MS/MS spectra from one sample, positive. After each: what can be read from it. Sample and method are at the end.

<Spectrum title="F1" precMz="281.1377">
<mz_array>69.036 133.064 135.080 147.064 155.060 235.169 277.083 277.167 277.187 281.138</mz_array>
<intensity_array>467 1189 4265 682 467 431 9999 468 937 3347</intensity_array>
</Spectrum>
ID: Ion formula probably C15H21O5+. A better scan would help confirm this. RT = 0.5 min

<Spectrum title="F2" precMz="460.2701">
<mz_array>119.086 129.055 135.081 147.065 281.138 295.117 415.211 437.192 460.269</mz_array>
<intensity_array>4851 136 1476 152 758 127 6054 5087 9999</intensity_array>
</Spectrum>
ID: Ion formula probably C26H38NO6+. RT = 0.6 min.
Peak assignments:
- m/z 119.086 C9H11+
- m/z 135.081 C9H11O+
- m/z 281.138 C15H21O5+
- m/z 415.211 C24H31O6+ (C2H7N lost)
- m/z 460.269 C26H38NO6+ precursor

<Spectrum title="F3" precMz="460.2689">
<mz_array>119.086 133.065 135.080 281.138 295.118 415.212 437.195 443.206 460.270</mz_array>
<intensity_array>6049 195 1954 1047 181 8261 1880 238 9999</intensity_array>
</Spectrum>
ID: Ion formula probably C26H38NO6+. RT = 0.8 min.
Peak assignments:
- m/z 119.086 C9H11+
- m/z 135.080 C9H11O+
- m/z 281.138 C15H21O5+
- m/z 415.212 C24H31O6+ (C2H7N lost)
- m/z 460.270 C26H38NO6+ precursor

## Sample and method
Sample origin: Mus musculus
Study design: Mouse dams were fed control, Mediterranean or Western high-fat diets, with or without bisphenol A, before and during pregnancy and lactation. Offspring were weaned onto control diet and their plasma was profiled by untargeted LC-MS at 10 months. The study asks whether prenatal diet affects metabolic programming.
Treatment: maternal Western diet plus BPA
Material: plasma
Time: 10 months
Project: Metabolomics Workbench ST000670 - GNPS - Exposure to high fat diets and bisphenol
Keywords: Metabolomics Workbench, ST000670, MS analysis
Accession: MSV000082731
